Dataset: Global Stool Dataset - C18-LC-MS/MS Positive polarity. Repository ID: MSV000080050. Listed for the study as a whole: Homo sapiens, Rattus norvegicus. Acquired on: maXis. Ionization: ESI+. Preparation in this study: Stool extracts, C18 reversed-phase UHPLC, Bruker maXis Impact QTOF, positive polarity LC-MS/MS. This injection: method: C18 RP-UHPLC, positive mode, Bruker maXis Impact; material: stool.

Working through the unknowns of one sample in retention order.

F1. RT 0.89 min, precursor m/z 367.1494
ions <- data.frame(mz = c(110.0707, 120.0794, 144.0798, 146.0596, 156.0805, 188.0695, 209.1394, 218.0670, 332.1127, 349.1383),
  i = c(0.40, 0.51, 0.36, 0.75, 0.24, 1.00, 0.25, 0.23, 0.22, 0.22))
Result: Tentatively 1-beta-D-Glucopyranosyl-L-tryptophan, NC(Cc1cn(C2OC(CO)C(O)C(O)C2O)c2ccccc12)C(=O)O or a related isomer (C17H22N2O7, [M+H]+). (p = 0.67).
Possible structures for C17H22N2O7 [M+H]+ (probability): 1-beta-D-Glucopyranosyl-L-tryptophan, NC(Cc1cn(C2OC(CO)C(O)C(O)C2O)c2ccccc12)C(=O)O: 0.13; other: 0.87
Peak formulas, by exact mass: 349.1383 C17H21N2O6+; 332.1127 C17H18NO6+; 218.0670 C11H10N2O3+•; 209.1394 C12H19NO2+•; 188.0695 C11H10NO2+; 156.0805 C11H10N+; 146.0596 C9H8NO+; 144.0798 C10H10N+

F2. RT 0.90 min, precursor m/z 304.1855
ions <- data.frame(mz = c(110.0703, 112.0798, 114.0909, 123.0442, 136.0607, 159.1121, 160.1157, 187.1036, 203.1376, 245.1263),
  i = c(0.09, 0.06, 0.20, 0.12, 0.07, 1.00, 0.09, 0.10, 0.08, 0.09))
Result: Fragments with one fitting formula: 110.0703 C5H8N3+. Formula candidates: C13H26N3O5+ (68% of fragment height). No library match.

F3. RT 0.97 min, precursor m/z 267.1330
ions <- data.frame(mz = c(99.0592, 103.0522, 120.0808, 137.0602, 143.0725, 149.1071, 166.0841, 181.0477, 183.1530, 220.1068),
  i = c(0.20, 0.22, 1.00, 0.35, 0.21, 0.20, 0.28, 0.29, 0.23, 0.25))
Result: Ion formula probably C13H19N2O4+. This scan alone may not settle the call. Much of the strong signal is not assigned to this ion.

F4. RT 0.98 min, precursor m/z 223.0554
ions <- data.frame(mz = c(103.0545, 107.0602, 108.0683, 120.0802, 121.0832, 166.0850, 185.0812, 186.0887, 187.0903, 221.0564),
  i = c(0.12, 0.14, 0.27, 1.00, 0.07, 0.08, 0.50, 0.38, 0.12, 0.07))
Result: Fragments with one fitting formula: 103.0545 C8H7+. No confident formula. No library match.

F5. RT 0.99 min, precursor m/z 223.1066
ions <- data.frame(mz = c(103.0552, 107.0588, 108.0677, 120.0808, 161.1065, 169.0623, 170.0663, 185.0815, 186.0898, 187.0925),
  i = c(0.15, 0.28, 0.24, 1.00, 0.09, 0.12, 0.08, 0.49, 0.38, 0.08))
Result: Ion formula probably C11H15N2O3+. This scan alone may not settle the call.

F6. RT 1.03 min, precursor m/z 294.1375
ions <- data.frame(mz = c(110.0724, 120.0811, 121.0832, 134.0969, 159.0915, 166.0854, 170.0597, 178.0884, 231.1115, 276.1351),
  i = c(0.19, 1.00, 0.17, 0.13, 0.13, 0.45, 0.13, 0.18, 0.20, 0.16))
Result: Fragments with one fitting formula: 134.0969 C9H12N+, 120.0811 C8H10N+. Commonly read as 120.0811 (phenylalanine immonium), though other structures fit. No confident formula. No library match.

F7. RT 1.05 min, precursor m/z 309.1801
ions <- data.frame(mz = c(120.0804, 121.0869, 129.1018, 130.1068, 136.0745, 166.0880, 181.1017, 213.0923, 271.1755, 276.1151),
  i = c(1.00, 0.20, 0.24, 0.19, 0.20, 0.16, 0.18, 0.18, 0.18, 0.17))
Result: Ion formula probably C16H25N2O4+.

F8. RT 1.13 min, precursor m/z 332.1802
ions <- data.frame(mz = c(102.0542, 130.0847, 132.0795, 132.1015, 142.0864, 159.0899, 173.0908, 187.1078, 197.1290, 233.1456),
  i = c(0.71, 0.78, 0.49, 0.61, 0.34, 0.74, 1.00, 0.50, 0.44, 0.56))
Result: C14H26N3O6+; most likely C14H25N3O6 as [M+H]+. No structure assigned. This scan alone may not settle the call. (p = 0.74).
Peak formulas, by exact mass: 197.1290 C10H17N2O2+; 187.1078 C8H15N2O3+; 173.0908 C7H13N2O3+; 142.0864 C7H12NO2+; 132.1015 C6H14NO2+; 132.0795 C9H10N+; 102.0542 C4H8NO2+

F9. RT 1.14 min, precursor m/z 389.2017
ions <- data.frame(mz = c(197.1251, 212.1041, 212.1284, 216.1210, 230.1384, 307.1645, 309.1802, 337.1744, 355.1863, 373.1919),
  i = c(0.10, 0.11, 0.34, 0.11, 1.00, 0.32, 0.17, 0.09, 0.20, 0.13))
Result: Ion formula probably C16H29N4O7+. This scan alone may not settle the call. (p = 0.70).
Peak formulas, by exact mass: 230.1384 C11H20NO4+; 212.1284 C11H18NO3+; 197.1251 C5H17N4O4+

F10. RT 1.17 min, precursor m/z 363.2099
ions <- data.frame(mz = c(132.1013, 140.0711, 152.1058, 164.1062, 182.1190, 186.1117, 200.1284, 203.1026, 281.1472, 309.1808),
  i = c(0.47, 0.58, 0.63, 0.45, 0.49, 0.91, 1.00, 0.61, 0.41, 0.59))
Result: Fragments with one fitting formula: 140.0711 C7H10NO2+. No confident formula. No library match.

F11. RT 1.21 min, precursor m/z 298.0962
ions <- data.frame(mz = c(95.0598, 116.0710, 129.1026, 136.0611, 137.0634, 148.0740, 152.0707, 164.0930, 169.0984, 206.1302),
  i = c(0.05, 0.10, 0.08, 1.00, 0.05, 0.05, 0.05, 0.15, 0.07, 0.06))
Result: Ion formula probably C11H16N5O3S+. (p = 0.54).
Possible structures for C11H15N5O3S [M+H]+ (probability): CC1(n2cnc3c(N)ncnc32)OC(CO)C(O)C1S: 0.05; CSC1C(O)C(CO)OC1n1cnc2c(N)ncnc21: 0.04; 5'-methylthioadenosine, CSCC1OC(n2cnc3c(N)ncnc32)C(O)C1O: 0.03; other: 0.88
Peak formulas, by exact mass: 164.0930 C7H10N5+; 152.0707 C8H10NO2+; 136.0611 C5H6N5+; 129.1026 C6H13N2O+; 116.0710 C5H10NO2+; 95.0598 C5H7N2+

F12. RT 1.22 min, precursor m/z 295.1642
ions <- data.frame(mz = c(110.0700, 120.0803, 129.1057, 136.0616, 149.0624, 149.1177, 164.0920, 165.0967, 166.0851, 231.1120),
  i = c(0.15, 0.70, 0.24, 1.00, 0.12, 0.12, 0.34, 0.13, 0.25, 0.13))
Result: C15H23N2O4+; most likely C15H22N2O4 as [M+H]+. No structure assigned. This scan alone may not settle the call. (p = 0.70).
Peak formulas, by exact mass: 231.1120 C13H15N2O2+; 166.0851 C9H12NO2+; 164.0920 C6H14NO4+; 149.1177 C7H17O3+; 120.0803 C8H10N+

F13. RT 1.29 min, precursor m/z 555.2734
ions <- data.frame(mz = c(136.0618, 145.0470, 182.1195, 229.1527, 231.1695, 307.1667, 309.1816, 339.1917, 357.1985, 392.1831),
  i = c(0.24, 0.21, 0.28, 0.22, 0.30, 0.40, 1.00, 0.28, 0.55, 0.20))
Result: Neutral losses: C12H20O10 to 231.1695. No confident formula. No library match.

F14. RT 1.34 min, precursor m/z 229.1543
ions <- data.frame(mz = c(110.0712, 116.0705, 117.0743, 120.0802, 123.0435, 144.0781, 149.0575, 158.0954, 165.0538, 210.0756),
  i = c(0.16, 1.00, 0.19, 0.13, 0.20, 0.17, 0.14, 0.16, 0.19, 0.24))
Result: Ion formula probably C11H21N2O3+. This scan alone may not settle the call. Much of the strong signal is not assigned to this ion.

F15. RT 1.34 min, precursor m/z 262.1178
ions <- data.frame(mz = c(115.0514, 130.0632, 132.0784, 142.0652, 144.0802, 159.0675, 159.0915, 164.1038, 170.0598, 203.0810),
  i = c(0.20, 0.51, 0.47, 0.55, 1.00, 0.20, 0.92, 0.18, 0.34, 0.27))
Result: [M+H]+ of C13H15N3O3; probably Trp-gly, NC(Cc1c[nH]c2ccccc12)C(=O)NCC(=O)O or a near isomer. (p = 0.76).
Possible structures for C13H15N3O3 [M+H]+ (probability): Trp-gly, NC(Cc1c[nH]c2ccccc12)C(=O)NCC(=O)O: 0.76; Glycyl-tryptophan, NCC(=O)NC(Cc1c[nH]c2ccccc12)C(=O)O: 0.08; other: 0.16
Peak formulas, by exact mass: 203.0810 C11H11N2O2+; 170.0598 C11H8NO+; 159.0915 C10H11N2+; 159.0675 C10H9NO+•; 144.0802 C10H10N+; 142.0652 C10H8N+

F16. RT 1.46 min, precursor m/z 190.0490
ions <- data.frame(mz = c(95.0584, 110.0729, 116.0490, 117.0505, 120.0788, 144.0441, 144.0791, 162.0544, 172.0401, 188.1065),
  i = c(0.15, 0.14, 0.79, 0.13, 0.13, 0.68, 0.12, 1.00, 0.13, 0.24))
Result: C10H8NO3+; most likely C10H7NO3 as [M+H]+. No structure assigned. (p = 0.76).
Peak formulas, by exact mass: 162.0544 C9H8NO2+; 144.0441 C9H6NO+; 116.0490 C8H6N+

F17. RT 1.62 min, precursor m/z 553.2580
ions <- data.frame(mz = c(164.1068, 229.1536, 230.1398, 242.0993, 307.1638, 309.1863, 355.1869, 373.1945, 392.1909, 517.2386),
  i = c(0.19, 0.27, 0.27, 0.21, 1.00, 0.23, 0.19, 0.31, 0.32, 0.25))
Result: Neutral losses: 2 H2O to 517.2386, C6H12O6 to 373.1945, C12H20O10 to 229.1536. Formula candidates: C27H41N2O8S+ (91% of fragment height). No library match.

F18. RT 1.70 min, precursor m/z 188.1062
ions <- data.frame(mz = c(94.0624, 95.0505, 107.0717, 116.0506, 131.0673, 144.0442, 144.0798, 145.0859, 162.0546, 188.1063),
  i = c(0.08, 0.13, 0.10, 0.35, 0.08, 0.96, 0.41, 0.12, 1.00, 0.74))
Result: Ion formula probably C12H14NO+.

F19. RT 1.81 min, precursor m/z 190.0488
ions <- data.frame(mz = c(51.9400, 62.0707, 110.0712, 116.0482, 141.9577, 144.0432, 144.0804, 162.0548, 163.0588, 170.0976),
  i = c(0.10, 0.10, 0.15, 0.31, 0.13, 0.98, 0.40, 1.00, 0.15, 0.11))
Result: Ion formula probably C10H8NO3+. (p = 0.84).
Possible structures for C10H7NO3 [M+H]+ (probability): Kynurenic acid, O=C(O)c1cc(=O)c2ccccc2[nH]1: 0.23; 8-hydroxy-2-quinolinecarboxylic acid, O=C(O)c1ccc2cccc(O)c2n1: 0.04; other: 0.73
Peak formulas, by exact mass: 162.0548 C9H8NO2+; 144.0432 C9H6NO+; 116.0482 C8H6N+

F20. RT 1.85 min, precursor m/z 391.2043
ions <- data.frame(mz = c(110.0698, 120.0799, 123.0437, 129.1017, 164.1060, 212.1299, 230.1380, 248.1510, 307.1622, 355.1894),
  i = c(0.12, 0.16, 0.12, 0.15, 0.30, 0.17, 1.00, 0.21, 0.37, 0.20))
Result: Fragments with one fitting formula: 120.0799 C8H10N+. Commonly read as 120.0799 (phenylalanine immonium), though other structures fit. No confident formula. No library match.

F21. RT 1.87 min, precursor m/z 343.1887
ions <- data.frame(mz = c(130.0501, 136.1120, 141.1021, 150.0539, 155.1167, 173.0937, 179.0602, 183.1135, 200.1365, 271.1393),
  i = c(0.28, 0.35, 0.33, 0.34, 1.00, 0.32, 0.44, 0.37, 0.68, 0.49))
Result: Fragments with one fitting formula: 136.1120 C9H14N+, 130.0501 C5H8NO3+. No confident formula. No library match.

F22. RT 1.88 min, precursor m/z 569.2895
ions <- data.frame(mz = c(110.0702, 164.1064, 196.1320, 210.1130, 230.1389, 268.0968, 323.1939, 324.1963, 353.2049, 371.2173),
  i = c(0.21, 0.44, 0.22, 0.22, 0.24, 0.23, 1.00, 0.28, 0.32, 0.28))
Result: Fragments with one fitting formula: 110.0702 C5H8N3+. Commonly read as 110.0702 (histidine immonium), though other structures fit. No confident formula. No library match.

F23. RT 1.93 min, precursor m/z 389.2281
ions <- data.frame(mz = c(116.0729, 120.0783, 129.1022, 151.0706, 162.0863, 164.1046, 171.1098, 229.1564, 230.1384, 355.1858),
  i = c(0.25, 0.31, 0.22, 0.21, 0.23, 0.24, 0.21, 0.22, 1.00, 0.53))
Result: Fragments with one fitting formula: 129.1022 C6H13N2O+. No confident formula. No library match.

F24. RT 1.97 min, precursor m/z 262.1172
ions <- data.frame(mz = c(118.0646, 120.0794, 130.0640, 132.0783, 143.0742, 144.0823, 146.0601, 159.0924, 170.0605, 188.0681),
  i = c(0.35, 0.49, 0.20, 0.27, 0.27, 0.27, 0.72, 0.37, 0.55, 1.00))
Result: Composition C13H16N3O3+; not identified further.

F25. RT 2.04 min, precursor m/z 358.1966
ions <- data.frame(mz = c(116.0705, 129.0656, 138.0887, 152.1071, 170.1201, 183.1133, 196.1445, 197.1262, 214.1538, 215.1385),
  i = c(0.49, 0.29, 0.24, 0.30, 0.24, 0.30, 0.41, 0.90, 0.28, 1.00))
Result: Ion formula probably C16H28N3O6+. (p = 0.77).
Possible structures for C16H27N3O6 [M+H]+ (probability): Glu-Ile-Pro, CCC(C)C(NC(=O)C(N)CCC(=O)O)C(=O)N1CCCC1C(=O)O: 0.15; Glu-Leu-Pro, CC(C)CC(NC(=O)C(N)CCC(=O)O)C(=O)N1CCCC1C(=O)O: 0.10; other: 0.75
Peak formulas, by exact mass: 215.1385 C10H19N2O3+; 214.1538 C10H20N3O2+; 196.1445 C10H18N3O+; 183.1133 C9H15N2O2+; 152.1071 C9H14NO+; 129.0656 C5H9N2O2+; 116.0705 C5H10NO2+

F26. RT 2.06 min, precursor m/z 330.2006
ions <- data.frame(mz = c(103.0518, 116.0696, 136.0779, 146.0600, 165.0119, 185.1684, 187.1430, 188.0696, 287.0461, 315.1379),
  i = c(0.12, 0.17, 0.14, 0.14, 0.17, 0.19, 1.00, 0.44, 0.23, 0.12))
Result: Fragments with one fitting formula: 116.0696 C5H10NO2+. No confident formula. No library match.

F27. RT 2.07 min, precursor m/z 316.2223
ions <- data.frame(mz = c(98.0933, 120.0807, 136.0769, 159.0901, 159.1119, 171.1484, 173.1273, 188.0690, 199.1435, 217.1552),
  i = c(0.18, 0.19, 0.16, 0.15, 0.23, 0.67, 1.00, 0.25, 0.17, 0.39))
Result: Formula candidates: C15H30N3O4+ (49% of fragment height). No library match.

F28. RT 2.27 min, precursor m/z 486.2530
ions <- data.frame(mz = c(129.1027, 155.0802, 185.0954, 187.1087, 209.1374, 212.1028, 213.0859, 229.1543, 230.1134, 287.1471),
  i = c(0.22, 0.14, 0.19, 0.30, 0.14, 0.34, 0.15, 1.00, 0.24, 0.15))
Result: Fragments with one fitting formula: 129.1027 C6H13N2O+. No confident formula. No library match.

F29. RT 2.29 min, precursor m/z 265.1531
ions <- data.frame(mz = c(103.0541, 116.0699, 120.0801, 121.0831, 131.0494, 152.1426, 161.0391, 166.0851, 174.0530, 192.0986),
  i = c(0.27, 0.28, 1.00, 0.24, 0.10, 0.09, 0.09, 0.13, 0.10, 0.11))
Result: Ion formula probably C14H21N2O3+. Likely class: Carboxylic acids and derivatives. (p = 0.56).
Peak formulas, by exact mass: 166.0851 C9H12NO2+; 152.1426 C10H18N+; 131.0494 C9H7O+; 120.0801 C8H10N+; 116.0699 C5H10NO2+; 103.0541 C8H7+

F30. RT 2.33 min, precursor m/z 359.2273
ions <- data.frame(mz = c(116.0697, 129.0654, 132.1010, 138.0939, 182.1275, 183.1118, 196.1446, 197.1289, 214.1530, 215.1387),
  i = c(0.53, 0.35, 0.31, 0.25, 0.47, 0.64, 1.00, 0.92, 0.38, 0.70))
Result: Ion formula probably C16H31N4O5+. The call may need more than this one scan. (p = 0.62).
Peak formulas, by exact mass: 215.1387 C10H19N2O3+; 197.1289 C10H17N2O2+; 196.1446 C10H18N3O+; 183.1118 C9H15N2O2+; 182.1275 C9H16N3O+; 132.1010 C6H14NO2+; 129.0654 C5H9N2O2+; 116.0697 C5H10NO2+

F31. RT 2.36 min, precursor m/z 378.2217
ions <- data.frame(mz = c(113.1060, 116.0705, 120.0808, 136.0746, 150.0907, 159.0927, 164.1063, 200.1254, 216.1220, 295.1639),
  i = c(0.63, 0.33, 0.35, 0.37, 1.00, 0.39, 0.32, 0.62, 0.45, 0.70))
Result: Fragments with one fitting formula: 120.0808 C8H10N+, 116.0705 C5H10NO2+, 113.1060 C6H13N2+. Commonly read as 120.0808 (phenylalanine immonium), though other structures fit. No confident formula. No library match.

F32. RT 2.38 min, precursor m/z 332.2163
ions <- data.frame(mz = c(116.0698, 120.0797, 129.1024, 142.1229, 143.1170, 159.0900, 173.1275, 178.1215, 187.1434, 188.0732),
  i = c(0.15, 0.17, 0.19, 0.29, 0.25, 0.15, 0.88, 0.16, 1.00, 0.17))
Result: C15H30N3O5+; most likely C15H29N3O5 as [M+H]+. No structure assigned. This scan alone may not settle the call. (p = 0.83).
Peak formulas, by exact mass: 187.1434 C9H19N2O2+; 178.1215 C11H16NO+; 173.1275 C8H17N2O2+; 143.1170 C7H15N2O+; 142.1229 C8H16NO+; 129.1024 C6H13N2O+; 120.0797 C8H10N+; 116.0698 C5H10NO2+

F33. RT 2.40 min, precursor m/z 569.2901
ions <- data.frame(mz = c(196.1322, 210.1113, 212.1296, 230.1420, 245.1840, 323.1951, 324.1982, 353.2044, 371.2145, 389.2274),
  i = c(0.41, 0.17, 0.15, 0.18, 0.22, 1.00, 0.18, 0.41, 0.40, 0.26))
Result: Neutral losses: C6H12O6 to 389.2274, C12H20O10 to 245.1840. No confident formula. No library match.

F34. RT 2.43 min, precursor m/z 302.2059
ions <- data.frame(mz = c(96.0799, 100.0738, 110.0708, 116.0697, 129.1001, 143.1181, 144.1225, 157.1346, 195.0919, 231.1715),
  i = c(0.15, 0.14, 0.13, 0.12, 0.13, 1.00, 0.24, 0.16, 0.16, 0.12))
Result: Ion formula probably C14H28N3O4+.
